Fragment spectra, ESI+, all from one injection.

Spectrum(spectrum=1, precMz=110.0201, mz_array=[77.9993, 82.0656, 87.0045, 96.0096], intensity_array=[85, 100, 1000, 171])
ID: Probably not a sample metabolite as such: magnesium adduct ion, MgC2H4N3O+. A better scan would help confirm this. Confidence 0.90. RT 421 s.

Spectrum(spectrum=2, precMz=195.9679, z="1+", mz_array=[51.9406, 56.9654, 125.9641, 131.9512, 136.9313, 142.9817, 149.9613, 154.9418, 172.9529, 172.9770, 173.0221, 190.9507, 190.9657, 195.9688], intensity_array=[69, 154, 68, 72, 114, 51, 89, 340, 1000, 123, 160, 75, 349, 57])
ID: Reads as inorganic or metal-containing ion. Confidence 0.80. RT 422 s.

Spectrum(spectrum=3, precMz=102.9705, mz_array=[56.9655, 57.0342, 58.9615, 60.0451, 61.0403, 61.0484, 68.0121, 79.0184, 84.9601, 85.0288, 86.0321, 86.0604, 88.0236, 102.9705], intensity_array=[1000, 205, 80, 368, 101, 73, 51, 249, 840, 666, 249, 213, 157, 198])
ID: Mass differences fit H2O to 84.9601, CH2O2 to 56.9655. RT 424 s.

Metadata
Organism: Golden Syrian hamster
MS platform: Q Exactive Plus
Preparation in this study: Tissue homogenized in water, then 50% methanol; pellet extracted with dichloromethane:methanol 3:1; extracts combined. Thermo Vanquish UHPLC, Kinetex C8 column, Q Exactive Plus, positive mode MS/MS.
This injection: method: C8 column, positive mode, Q Exactive Plus; health: infected with Leishmania donovani; material: liver; treatment: antibiotics
Dataset: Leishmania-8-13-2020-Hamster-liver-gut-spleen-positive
